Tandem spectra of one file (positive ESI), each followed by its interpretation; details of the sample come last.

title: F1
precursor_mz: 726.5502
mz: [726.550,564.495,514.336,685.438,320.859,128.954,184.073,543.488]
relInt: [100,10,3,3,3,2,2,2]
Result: Probably HexCer 33:0;O3, C39H77NO9, as [M+Na]+. Another ion of the same compound would help confirm this. (p = 0.84). RT 546 s.

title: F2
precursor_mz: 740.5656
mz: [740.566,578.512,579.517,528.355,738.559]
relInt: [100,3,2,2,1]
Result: Probably HexCer 34:0;O3, C40H79NO9, as [M+Na]+. Another ion of the same compound would help confirm this. (p = 0.89). RT 562 s.

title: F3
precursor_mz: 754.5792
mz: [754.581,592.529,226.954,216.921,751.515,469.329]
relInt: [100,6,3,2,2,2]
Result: Probably HexCer 35:0;O3, C41H81NO9, as [M+Na]+. RT 580 s.

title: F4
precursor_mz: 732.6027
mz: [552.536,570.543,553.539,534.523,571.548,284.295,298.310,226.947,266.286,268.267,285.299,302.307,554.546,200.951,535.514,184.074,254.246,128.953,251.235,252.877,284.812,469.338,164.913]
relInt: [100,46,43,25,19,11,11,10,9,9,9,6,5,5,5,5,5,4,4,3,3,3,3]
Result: Composition C41H82NO9+; not identified further. Likely class: Sphingolipids. (p = 0.99). RT 580 s.
Peaks:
570.543 C35H72NO4+ (C6H10O5 lost)
554.546 C35H72NO3+ (C6H10O6 lost)
534.523 C35H68NO2+ (C6H14O7 lost)
298.310 C19H40NO+
284.295 C18H38NO+
254.246 C16H32NO+
184.074 C12H10NO+

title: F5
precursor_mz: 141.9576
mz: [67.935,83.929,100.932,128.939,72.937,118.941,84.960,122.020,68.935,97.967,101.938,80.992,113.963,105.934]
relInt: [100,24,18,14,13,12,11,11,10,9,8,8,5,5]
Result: Reads as inorganic or metal-containing ion. (p = 0.80). RT 744 s.

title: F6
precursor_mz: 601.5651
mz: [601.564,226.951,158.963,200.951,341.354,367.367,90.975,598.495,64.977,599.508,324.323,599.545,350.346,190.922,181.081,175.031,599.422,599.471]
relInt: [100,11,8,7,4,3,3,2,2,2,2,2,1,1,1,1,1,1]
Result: Reads as inorganic or metal-containing ion. (p = 0.80). RT 676 s.

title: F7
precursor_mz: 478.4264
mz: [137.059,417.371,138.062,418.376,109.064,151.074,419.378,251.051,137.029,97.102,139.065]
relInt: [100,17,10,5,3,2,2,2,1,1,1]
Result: Tentative composition C30H56NO3+. A better scan would help confirm this. (p = 0.74). RT 485 s.
Peaks:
417.371 C28H49O2+ (C2H7NO lost)
137.059 C8H9O2+

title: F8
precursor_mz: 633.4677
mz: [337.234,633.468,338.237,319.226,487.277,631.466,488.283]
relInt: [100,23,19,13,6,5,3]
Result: Likely formula C36H66O7 ([M+Na]+, ion C36H66NaO7+). (p = 0.71). RT 459 s.
Structure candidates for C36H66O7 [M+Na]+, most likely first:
CCCCCC=CCC(O)C(O)CCCCCCCC(=O)OC(CCCCCCCC(=O)O)C(O)CC=CCCCCC (in silico) (0.06)
CCCCCC=CCC(O)C(O)CCCCCCCC(=O)OC(CC=CCCCCC)C(O)CCCCCCCC(=O)O (in silico) (0.03)
CCCCCCC(O)CC=CCCCCCCC(O)C(=O)OC(CCCCCCC=CCC(O)CCCCCC)C(=O)O (in silico) (0.03)
not listed (0.88)
Peaks:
319.226 C20H31O3+

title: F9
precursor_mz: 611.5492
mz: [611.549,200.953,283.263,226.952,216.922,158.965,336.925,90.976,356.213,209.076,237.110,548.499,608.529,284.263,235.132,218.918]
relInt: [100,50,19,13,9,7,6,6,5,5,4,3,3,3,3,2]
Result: Reads as inorganic or metal-containing ion. (p = 0.80). RT 633 s.

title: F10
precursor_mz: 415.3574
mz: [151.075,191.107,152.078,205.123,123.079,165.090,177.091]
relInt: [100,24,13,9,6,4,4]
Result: Likely formula C28H46O2 ([M+H]+, ion C28H47O2+). Likely class: Prenol lipids. (p = 0.70). RT 510 s.
Structure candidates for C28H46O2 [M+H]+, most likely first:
CC(C)=CCCC(C)CCCC(C)CCCC1(C)CCc2cc(O)c(C)c(C)c2O1 (0.15)
CC(C)=CCCC(C)CCCC(C)CCCC1(C)CCc2c(C)c(O)cc(C)c2O1 (0.13)
not listed (0.72)
Peaks:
191.107 C12H15O2+
177.091 C11H13O2+
165.090 C10H13O2+
151.075 C9H11O2+
123.079 C8H11O+

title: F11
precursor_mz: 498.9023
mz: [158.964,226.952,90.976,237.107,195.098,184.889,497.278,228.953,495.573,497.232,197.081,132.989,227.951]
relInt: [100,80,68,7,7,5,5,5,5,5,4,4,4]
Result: Probably not a sample metabolite as such: salt cluster ion, C7H3O10F6Na6+. (p = 0.96). RT 722 s.

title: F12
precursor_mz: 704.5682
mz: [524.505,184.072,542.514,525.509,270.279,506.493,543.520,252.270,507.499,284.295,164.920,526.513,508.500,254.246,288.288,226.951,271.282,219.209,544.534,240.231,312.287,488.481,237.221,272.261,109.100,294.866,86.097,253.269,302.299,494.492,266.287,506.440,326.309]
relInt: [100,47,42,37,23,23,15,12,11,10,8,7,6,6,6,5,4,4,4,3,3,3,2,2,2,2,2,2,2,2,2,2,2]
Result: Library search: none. Formula: undetermined. Mass differences fit C6H10O5 to 542.514, C6H12O6 to 524.505. RT 546 s.

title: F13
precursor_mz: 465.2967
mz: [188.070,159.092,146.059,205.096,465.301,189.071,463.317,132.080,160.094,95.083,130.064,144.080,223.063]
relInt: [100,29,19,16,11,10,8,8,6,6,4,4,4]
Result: Composition C28H42NaO4+; not identified further. Another ion of the same compound would help confirm this. Some main peaks are unassigned, so the spectrum may be mixed. RT 461 s.

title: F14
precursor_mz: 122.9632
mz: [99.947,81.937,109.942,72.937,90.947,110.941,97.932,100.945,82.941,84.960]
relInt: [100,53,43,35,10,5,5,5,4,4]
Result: Reads as inorganic or metal-containing ion. (p = 0.80). RT 742 s.

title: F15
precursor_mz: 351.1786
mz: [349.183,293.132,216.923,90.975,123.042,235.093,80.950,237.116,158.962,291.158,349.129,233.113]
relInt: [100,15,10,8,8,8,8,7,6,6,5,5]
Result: Tentative composition C17H28NaO6+. This spectrum alone may not be enough to confirm it. Some main peaks are unassigned, so the spectrum may be mixed. RT 719 s.

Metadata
Source: Mus musculus
Mass spectrometer: maXis
Sample: method: C18 reverse phase, positive ESI, Bruker maXis Impact; time: day 15; material: feces; treatment: Salmonella infection; health: healthy; sex: female; extract: 50% methanol
Dataset: SEED - Mouse Fecal Samples
Keywords: mouse, fecal, CMI, SEED
